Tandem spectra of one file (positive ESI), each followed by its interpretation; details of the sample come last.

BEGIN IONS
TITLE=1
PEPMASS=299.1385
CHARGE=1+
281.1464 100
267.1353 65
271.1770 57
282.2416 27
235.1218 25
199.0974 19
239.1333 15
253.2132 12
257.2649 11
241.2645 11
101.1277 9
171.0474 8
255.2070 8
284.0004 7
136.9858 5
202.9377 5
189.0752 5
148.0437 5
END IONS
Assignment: Ion formula probably C17H19N2O3+. This scan alone may not settle the call. Retention time: 2.4 min.

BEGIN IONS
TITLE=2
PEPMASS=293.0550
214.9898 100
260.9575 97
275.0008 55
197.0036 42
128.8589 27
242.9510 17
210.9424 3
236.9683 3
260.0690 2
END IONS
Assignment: Reads as inorganic or metal-containing ion. This scan alone may not settle the call. Retention time: 2.7 min.

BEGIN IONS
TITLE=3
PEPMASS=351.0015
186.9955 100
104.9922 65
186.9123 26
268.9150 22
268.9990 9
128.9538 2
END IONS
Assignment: Reads as salt cluster ion (C8H12O8Na5+). Retention time: 2.7 min.

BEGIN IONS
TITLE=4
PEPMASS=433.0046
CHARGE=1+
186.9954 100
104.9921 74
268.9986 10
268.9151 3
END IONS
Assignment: Reads as salt cluster ion (C10H15O10Na6+). Retention time: 2.7 min.

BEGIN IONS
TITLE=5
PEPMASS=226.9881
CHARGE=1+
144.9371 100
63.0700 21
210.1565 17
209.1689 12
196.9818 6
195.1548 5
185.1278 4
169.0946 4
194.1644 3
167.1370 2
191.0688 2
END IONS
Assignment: Reads as inorganic or metal-containing ion. This scan alone may not settle the call. Retention time: 2.8 min.

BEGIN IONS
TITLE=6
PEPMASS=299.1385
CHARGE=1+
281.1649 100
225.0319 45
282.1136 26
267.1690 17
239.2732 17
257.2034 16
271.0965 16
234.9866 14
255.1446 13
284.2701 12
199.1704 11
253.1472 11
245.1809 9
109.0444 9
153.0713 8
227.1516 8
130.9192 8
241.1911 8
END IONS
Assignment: Ion formula probably C17H19N2O3+. Retention time: 2.8 min.

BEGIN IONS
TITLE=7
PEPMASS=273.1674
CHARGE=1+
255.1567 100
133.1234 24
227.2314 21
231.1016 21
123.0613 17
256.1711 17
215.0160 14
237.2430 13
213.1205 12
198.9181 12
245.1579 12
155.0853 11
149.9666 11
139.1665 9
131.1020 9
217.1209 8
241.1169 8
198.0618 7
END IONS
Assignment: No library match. Formula: undetermined. Mass differences fit H2O to 255.1567. Small ions: 155.0853 C12H11+. Retention time: 2.9 min.

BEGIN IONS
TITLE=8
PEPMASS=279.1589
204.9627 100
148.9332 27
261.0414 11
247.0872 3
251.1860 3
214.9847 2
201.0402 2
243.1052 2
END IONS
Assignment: Ion formula probably C16H23O4+. This scan alone may not settle the call. Much of the strong signal is not assigned to this ion. Retention time: 2.9 min.

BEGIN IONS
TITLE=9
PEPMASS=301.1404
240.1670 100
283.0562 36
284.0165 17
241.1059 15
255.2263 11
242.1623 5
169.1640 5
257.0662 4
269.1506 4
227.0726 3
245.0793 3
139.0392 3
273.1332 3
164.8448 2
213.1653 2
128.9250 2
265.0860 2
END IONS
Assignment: Ion formula C16H22NaO4+; adduct and structure open. Another ion of the same compound would help confirm this. Retention time: 2.9 min.

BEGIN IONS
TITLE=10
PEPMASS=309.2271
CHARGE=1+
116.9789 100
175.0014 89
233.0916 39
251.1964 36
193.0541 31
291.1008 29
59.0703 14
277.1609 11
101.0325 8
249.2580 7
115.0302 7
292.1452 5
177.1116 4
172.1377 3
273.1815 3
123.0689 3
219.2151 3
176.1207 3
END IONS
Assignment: Ion formula C15H33O6+; adduct and structure open. This scan alone may not settle the call. Much of the strong signal is not assigned to this ion. Retention time: 3.0 min.

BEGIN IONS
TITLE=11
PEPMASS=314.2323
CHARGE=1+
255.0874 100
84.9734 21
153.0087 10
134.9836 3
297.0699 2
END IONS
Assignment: Ion formula probably C17H32NO4+. This scan alone may not settle the call. Much of the strong signal is not assigned to this ion. Retention time: 3.1 min.

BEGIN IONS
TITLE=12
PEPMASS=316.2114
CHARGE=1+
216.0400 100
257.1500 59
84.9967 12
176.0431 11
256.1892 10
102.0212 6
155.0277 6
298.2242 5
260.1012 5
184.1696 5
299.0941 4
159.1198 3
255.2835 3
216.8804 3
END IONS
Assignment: Ion formula probably C16H30NO5+. This scan alone may not settle the call. Much of the strong signal is not assigned to this ion. Retention time: 3.2 min.

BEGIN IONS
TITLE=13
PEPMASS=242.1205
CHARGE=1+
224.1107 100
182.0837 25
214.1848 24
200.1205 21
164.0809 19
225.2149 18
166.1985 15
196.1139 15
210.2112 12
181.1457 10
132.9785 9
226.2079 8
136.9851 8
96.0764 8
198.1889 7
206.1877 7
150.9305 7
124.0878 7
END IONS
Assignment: Ion formula probably C12H20NO2S+. Much of the strong signal is not assigned to this ion. Retention time: 3.2 min.

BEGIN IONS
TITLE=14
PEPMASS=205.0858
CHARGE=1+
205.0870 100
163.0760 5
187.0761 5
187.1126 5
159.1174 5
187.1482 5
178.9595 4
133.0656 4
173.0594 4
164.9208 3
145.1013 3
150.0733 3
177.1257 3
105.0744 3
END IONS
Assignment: Ion formula probably C12H13O3+. Retention time: 3.2 min.

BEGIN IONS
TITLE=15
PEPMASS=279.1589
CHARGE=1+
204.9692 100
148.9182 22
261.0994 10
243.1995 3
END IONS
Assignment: Ion formula C16H23O4+; adduct and structure open. This scan alone may not settle the call. Much of the strong signal is not assigned to this ion. Retention time: 3.3 min.

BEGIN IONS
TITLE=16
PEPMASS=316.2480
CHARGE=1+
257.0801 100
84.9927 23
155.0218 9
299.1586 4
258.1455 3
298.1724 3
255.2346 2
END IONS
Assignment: Ion formula C17H34NO4+; adduct and structure open. This scan alone may not settle the call. Much of the strong signal is not assigned to this ion. Retention time: 3.5 min.

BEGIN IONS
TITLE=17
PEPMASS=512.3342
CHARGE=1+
184.0734 100 C5H15NO4P+
512.3347 32 C24H51NO8P+ precursor
104.1069 30 C5H14NO+
494.3245 9 C24H49NO7P+
431.7871 3
258.1104 2
END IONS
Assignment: Tentatively the lipid LPC 16:0;O (C24H50NO8P, [M+H]+). Retention time: 3.5 min.

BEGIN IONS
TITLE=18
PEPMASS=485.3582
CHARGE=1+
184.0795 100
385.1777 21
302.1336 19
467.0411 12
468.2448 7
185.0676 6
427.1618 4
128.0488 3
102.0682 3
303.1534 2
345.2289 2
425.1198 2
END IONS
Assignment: Ion formula probably C26H49N2O6+. This scan alone may not settle the call. Much of the strong signal is not assigned to this ion. Retention time: 3.5 min.

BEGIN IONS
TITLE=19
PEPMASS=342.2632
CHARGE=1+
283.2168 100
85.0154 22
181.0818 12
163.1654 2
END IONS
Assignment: Ion formula probably C19H36NO4+. This scan alone may not settle the call. Retention time: 3.9 min.

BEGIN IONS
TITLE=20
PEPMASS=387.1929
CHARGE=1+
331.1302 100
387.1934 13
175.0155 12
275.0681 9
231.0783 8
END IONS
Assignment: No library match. Candidate ion formulas, none certain: C19H32O6P+ (score 0.18, explains 100%). Mass differences fit C4H8 to 331.1302. Retention time: 3.9 min.

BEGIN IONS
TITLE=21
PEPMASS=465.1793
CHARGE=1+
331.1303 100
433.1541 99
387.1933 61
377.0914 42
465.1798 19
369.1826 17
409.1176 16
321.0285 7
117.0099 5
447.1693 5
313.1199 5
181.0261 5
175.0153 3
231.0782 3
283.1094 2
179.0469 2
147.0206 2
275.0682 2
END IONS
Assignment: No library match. Candidate ion formulas, none certain: C20H35O8P2+ (score 0.66, explains 100%). If right, neutral C20H34O8P2, [M+H]+. If C20H35O8P2+: peaks explained: 447.1693 C20H33O7P2+, 433.1541 C19H31O7P2+, 409.1176 C16H27O8P2+, 377.0914 C15H23O7P2+, 369.1826 C19H30O5P+, 321.0285 C11H15O7P2+, 313.1199 C15H22O5P+, 181.0261 C5H10O5P+. Mass differences fit CH4O to 433.1541, C4H8 to 409.1176. Retention time: 4.0 min.

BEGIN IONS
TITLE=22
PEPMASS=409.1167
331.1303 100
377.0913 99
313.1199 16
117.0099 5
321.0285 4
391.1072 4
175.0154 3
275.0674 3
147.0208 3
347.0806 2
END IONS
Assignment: Reads as metal adduct ion. Retention time: 4.0 min.

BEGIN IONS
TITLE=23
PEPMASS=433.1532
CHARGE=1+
433.1543 100 C19H31O7P2+ precursor
377.0916 61 C15H23O7P2+
117.0100 27
321.0289 26 C11H15O7P2+
147.0207 14 C5H8O3P+
244.9976 5 C5H11O7P2+
347.0810 5 C14H21O6P2+
175.0156 4 C6H8O4P+
165.0313 4 C5H10O4P+
241.0627 2
231.0782 2
147.1172 1
227.0474 1
END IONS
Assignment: Ion formula probably C19H31O7P2+. Retention time: 4.1 min.
Possible structures for C19H30O7P2 [M+H]+ (probability): CC(C)(C)c1ccc(OP2(=O)OCC3(COP(=O)(O)C3)CO2)c(C(C)(C)C)c1 (in silico), p=0.16; none of these, p=0.84

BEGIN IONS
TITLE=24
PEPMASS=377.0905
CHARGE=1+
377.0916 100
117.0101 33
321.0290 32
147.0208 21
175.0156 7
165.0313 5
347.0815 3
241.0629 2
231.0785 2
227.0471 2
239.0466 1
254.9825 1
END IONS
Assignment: Reads as calcium adduct ion (CaC17H21O7+). Retention time: 4.2 min.

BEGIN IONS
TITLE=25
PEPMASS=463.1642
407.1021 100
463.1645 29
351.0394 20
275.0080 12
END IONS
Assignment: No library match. Candidate ion formulas, none certain: C29H23N2O4+ (score 0.55, explains 95%). If right, neutral C29H22N2O4, [M+H]+. Mass differences fit C4H8 to 407.1021. Retention time: 4.4 min.

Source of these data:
Organism or sample type: Homo sapiens
Mass spectrometer: LTQ Velos ETD
Run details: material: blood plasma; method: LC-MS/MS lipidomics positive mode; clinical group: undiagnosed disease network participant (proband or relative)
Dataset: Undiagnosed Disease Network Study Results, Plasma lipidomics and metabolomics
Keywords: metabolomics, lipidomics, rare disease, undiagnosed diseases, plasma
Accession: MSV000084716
